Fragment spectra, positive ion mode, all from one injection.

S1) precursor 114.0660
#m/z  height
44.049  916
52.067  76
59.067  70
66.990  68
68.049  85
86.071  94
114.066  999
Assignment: Losses from the precursor: CO to 86.071. Likely Creatinine, CN1CC(=O)NC1=N (C4H7N3O, [M+H]+). Elutes at 297 s. CE 50.
Possible structures for C4H7N3O [M+H]+ (probability): Creatinine, CN1CC(=O)NC1=N (0.84); not listed (0.16)

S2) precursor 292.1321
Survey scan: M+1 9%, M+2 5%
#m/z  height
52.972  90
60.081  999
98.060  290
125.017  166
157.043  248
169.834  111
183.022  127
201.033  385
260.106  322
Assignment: Losses from the precursor: CH4O to 260.106. Small ions: 98.060 C5H8NO+, 60.081 C3H10N+. Elutes at 296 s. CE 50.

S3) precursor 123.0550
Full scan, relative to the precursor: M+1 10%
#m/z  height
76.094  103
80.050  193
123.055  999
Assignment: Losses from the precursor: HNCO to 80.050. [M+H]+ of C6H6N2O; best candidate, uncertain: Nicotinamide, NC(=O)c1cccnc1. A better scan would help confirm this. Elutes at 293 s. CE 50.
Possible structures for C6H6N2O [M+H]+ (probability): Nicotinamide, NC(=O)c1cccnc1 (0.50); Isonicotinamide, NC(=O)c1ccncc1 (0.12); not listed (0.38)

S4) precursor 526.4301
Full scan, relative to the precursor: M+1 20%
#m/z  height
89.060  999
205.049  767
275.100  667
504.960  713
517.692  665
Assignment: Tentative composition C27H60NO8+. A better scan would help confirm this. Elutes at 294 s. CE 50.

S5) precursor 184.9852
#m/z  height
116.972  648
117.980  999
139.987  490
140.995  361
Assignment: Likely inorganic or metal-containing ion. Elutes at 296 s. CE 50.

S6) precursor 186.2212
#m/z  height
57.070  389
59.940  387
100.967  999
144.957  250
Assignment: Tentative composition C12H28N+. Much of the strong signal is not assigned to this ion. The spectrum may be mixed. Elutes at 294 s. CE 50.

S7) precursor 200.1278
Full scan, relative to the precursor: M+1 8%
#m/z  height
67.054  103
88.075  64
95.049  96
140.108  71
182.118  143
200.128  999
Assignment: Losses from the precursor: H2O to 182.118, C2H4O2 to 140.108. Fragment formulas: 182.118 C10H16NO2+, 140.108 C8H14NO+, 95.049 C6H7O+, 67.054 C5H7+. Likely formula C10H17NO3 ([M+H]+, ion C10H18NO3+). Elutes at 297 s. CE 50.

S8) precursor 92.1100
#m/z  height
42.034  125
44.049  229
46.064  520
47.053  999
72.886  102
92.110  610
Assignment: Losses from the precursor: C2H7N to 47.053. Elutes at 298 s. CE 50.

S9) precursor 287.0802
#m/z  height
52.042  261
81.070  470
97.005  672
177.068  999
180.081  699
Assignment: Likely formula C9H20O6P2 ([M+H]+, ion C9H21O6P2+). Elutes at 293 s. CE 50.
Possible structures for C9H20O6P2 [M+H]+ (probability): CCC1(COP(C)(=O)OC)COP(C)(=O)OC1 (0.40); not listed (0.60)

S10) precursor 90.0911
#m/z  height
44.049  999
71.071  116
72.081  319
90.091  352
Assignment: Losses from the precursor: H2O to 72.081, C2H6O to 44.049. Likely formula C4H11NO ([M+H]+, ion C4H12NO+). The spectrum may be mixed. Elutes at 297 s. CE 50.
Possible structures for C4H11NO [M+H]+ (probability): Dimethylethanolamine, CN(C)CCO (0.41); 2-(ethylamino)ethanol, CCNCCO (0.09); not listed (0.50)

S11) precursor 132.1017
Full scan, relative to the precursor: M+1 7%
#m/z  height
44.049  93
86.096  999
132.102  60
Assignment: Losses from the precursor: CH2O2 to 86.096. Peaks explained: 86.096 C5H12N+, 44.049 C2H6N+. [M+H]+ of C6H13NO2; probably Leucine, CC(C)CC(N)C(=O)O or a near isomer. Class: Carboxylic acids and derivatives. Elutes at 295 s. CE 50.
Possible structures for C6H13NO2 [M+H]+ (probability): Leucine, CC(C)CC(N)C(=O)O (0.82); not listed (0.18)

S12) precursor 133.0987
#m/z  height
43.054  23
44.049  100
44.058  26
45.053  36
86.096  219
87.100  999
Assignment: Small ions: 86.096 C5H12N+, 44.049 C2H6N+. Often a marker: 86.096 (leucine or isoleucine immonium); isomers are possible. The spectrum may be mixed. Elutes at 294 s. CE 50.

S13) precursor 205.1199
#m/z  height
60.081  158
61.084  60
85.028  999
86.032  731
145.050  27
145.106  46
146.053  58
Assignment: Small ions: 85.028 C4H5O2+, 60.081 C3H10N+. Often a marker: 85.028 (the acylcarnitine marker); isomers are possible. The spectrum may be mixed. Elutes at 295 s. CE 50.

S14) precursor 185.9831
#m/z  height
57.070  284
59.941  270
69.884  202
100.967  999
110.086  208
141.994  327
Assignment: Likely inorganic or metal-containing ion. Elutes at 294 s. CE 50.

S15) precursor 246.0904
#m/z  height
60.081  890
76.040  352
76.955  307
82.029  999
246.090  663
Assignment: Composition C9H16N3O3S+; not identified further. A better scan would help confirm this. Elutes at 296 s. CE 50.
Possible structures for C9H15N3O3S [M+H]+ (probability): C[N+](C)(C)C(CC1NC(=S)NC1=O)C(=O)[O-] (in silico) (0.07); C[N+](C)(C)C(C(=O)[O-])C(O)c1c[nH]c(=S)[nH]1 (0.05); not listed (0.88)

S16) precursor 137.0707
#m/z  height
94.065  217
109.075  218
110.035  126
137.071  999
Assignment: Losses from the precursor: CO to 109.075, HNCO to 94.065. Main product ions: 109.075 C6H9N2+, 94.065 C6H8N+. Tentative composition C7H9N2O+. The spectrum may be mixed. Elutes at 295 s. CE 50.

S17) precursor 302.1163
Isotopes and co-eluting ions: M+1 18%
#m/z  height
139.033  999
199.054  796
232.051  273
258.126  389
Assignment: Losses from the precursor: CO2 to 258.126. Tentative composition C12H20N3O4S+. Elutes at 297 s. CE 50.

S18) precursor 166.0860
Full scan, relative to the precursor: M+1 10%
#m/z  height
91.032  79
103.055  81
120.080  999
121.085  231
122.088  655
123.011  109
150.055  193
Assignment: Losses from the precursor: CH2O2 to 120.080. Likely Phenylalanine, NC(Cc1ccccc1)C(=O)O (C9H11NO2, [M+H]+). Elutes at 293 s. CE 50.
Possible structures for C9H11NO2 [M+H]+ (probability): Phenylalanine, NC(Cc1ccccc1)C(=O)O (0.88); not listed (0.12)

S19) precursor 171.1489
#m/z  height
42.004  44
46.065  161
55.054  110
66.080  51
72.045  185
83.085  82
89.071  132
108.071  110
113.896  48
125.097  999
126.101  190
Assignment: Composition C9H19N2O+; not identified further. A better scan would help confirm this. The spectrum may be mixed. Elutes at 297 s. CE 50.

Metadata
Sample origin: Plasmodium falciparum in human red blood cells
Mass spectrometer: Thermo Orbitrap Exploris 240
Run details: time: 12 h; material: red blood cells; dose: 41 µM; strain: PfD7-GFP; health: infected; chromatography: HILIC; Atlantis Premier BEH Z-HILIC (100 x 2.1mm, 1.7um)
Title: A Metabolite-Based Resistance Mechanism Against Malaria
